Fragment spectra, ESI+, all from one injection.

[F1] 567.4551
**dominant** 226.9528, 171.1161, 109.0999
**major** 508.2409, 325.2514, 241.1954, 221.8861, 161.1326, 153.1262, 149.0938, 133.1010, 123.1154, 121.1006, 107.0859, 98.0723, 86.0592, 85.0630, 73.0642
By mass alone: 161.1326 C12H17+, 133.1010 C10H13+, 121.1006 C9H13+, 107.0859 C8H11+, 86.0592 C4H8NO+.

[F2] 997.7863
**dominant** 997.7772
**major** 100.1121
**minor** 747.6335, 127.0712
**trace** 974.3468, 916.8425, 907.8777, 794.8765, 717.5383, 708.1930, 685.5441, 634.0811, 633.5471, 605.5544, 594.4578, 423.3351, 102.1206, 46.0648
By mass alone: 100.1121 C6H14N+, 46.0648 C2H8N+.

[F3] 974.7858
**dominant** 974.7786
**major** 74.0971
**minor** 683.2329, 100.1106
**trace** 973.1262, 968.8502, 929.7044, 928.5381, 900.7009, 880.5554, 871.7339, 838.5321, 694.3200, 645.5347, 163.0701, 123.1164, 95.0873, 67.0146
By mass alone: 123.1164 C9H15+, 100.1106 C6H14N+, 74.0971 C4H12N+.

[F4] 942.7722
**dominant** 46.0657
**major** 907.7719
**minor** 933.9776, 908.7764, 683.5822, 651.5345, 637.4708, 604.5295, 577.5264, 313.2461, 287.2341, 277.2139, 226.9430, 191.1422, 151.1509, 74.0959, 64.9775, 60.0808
By mass alone: 74.0959 C4H12N+, 60.0808 C3H10N+, 46.0657 C2H8N+.

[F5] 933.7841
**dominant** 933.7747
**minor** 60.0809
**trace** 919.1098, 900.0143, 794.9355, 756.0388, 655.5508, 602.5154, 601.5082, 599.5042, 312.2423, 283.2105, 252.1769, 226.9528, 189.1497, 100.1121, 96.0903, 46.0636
By mass alone: 100.1121 C6H14N+, 60.0809 C3H10N+.

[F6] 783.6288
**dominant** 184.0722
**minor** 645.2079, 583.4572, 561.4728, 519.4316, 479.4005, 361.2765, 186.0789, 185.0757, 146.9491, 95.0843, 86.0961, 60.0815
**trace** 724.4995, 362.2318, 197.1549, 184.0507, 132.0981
By mass alone: 86.0961 C5H12N+, 60.0815 C3H10N+.

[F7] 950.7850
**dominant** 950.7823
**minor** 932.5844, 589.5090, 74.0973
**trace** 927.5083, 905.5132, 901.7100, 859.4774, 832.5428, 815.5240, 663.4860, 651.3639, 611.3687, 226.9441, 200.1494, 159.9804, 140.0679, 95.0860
By mass alone: 95.0860 C7H11+, 74.0973 C4H12N+.

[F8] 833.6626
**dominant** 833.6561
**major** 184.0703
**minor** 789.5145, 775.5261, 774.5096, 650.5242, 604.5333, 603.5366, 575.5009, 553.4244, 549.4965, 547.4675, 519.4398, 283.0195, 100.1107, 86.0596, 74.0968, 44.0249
By mass alone: 100.1107 C6H14N+, 86.0596 C4H8NO+, 74.0968 C4H12N+.

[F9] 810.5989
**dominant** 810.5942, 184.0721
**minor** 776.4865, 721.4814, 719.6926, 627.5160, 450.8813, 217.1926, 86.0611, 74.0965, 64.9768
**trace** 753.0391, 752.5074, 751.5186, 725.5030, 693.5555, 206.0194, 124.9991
Likely the lipid PC 38:4 (C46H84NO8P, [M+H]+). Confidence 0.74.
Peak formulas, by exact mass: 810.5942 = precursor | 693.5555 = C42H78O5P+ | 206.0194 = C6H9NO5P+ | 184.0721 = C5H15NO4P+ | 124.9991 = C2H6O4P+ | 86.0611 = C4H8NO+ | 74.0965 = C4H12N+

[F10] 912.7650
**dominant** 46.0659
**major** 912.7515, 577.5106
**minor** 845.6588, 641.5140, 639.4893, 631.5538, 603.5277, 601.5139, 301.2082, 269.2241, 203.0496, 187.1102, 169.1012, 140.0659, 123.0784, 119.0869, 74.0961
Ion formula probably C55H103NNaO7+. Another ion of the same compound would help confirm this. Confidence 0.71.
Peak formulas, by exact mass: 912.7515 = precursor | 641.5140 = C39H70NaO5+ | 639.4893 = C39H68NaO5+ | 603.5277 = C37H72NaO4+ | 169.1012 = C13H13+ | 123.0784 = C6H12NaO+ | 74.0961 = C4H12N+ | 46.0659 = C2H8N+

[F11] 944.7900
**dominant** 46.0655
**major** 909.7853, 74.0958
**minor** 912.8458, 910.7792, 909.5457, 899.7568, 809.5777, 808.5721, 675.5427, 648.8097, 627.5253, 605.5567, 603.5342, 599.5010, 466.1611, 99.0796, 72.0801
By mass alone: 74.0958 C4H12N+, 72.0801 C4H10N+, 46.0655 C2H8N+.

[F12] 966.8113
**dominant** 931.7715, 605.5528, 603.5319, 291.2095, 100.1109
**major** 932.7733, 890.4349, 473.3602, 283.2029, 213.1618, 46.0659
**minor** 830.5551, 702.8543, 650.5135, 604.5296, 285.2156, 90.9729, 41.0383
Precursor loses H2O + NH3 to 931.7715. By mass alone: 100.1109 C6H14N+, 46.0659 C2H8N+, 41.0383 C3H5+.

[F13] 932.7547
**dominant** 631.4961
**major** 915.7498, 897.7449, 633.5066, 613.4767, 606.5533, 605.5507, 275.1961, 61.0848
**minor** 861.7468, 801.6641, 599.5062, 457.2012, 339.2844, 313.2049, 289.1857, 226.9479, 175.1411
Unknown.

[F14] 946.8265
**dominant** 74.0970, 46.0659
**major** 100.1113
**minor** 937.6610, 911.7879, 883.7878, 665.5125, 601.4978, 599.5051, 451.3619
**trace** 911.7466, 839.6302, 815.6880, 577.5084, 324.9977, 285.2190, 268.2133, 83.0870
By mass alone: 100.1113 C6H14N+, 74.0970 C4H12N+, 46.0659 C2H8N+.

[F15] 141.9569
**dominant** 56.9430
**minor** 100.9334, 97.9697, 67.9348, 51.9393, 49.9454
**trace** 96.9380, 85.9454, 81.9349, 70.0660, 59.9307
Likely inorganic or metal-containing ion. Confidence 0.80.

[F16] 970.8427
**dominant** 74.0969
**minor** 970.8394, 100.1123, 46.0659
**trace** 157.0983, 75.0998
By mass alone: 100.1123 C6H14N+, 74.0969 C4H12N+, 46.0659 C2H8N+.

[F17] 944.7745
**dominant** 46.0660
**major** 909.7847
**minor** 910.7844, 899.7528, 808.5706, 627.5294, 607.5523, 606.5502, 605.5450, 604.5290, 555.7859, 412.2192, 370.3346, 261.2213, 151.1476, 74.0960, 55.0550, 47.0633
Precursor loses H2S to 910.7844, CH3NO to 899.7528. By mass alone: 151.1476 C11H19+, 74.0960 C4H12N+, 55.0550 C4H7+, 46.0660 C2H8N+.

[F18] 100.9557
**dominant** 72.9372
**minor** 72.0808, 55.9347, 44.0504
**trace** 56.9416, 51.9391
Likely inorganic or metal-containing ion. Confidence 0.80.

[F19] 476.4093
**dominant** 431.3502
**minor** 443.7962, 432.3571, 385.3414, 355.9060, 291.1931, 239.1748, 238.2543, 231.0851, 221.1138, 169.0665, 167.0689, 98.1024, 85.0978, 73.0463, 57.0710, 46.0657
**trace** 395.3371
Ion formula probably C30H54NO3+. A better scan would help confirm this. Confidence 0.80.
Peak formulas, by exact mass: 431.3502 = C28H47O3+ (C2H7N lost) | 291.1931 = C18H27O3+ | 238.2543 = C16H32N+ | 167.0689 = C9H11O3+ | 57.0710 = C4H9+ | 46.0657 = C2H8N+

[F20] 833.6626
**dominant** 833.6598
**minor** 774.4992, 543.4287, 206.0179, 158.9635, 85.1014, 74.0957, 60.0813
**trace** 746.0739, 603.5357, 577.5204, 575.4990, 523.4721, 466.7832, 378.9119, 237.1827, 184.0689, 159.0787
Ion formula probably C52H90NaO6+.

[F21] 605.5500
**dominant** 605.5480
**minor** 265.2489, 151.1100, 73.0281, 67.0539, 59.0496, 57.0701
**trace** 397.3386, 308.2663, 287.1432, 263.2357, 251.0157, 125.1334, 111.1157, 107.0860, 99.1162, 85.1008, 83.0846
Ion formula probably C39H73O4+. Confidence 0.80.
Peak formulas, by exact mass: 605.5480 = precursor | 263.2357 = C18H31O+ | 125.1334 = C9H17+ | 111.1157 = C8H15+ | 107.0860 = C8H11+ | 99.1162 = C7H15+ | 85.1008 = C6H13+ | 83.0846 = C6H11+ | 73.0281 = C3H5O2+ | 67.0539 = C5H7+ | 59.0496 = C3H7O+ | 57.0701 = C4H9+

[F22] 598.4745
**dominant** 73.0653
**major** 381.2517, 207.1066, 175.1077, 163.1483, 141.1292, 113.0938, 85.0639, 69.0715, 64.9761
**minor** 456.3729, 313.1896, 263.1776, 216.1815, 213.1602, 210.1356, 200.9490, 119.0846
By mass alone: 163.1483 C12H19+, 73.0653 C4H9O+.

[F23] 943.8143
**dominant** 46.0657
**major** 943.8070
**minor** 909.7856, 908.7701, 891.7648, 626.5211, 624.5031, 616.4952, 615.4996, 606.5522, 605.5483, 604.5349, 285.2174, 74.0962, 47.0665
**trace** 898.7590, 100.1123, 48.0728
By mass alone: 74.0962 C4H12N+, 46.0657 C2H8N+.

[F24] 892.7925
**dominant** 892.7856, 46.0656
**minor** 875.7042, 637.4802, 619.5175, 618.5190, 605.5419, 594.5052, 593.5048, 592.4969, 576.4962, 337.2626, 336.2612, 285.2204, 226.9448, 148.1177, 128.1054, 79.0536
Ion formula probably C55H106NO7+. A better scan would help confirm this. Confidence 0.72.
Peak formulas, by exact mass: 892.7856 = precursor | 594.5052 = C36H68NO5+ | 592.4969 = C36H66NO5+ | 576.4962 = C36H66NO4+ | 285.2204 = C20H29O+ | 79.0536 = C6H7+

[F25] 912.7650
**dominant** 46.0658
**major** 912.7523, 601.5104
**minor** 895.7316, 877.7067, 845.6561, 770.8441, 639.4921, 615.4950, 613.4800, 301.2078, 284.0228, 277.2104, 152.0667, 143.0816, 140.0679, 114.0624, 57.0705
By mass alone: 57.0705 C4H9+, 46.0658 C2H8N+.

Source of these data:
Species: Homo sapiens
Instrument: 6545 Q-TOF LC/MS
Study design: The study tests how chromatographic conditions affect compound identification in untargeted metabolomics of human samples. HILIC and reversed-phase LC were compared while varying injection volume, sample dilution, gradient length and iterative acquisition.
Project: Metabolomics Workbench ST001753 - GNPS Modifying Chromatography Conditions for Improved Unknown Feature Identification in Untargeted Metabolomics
Tags: GNPS
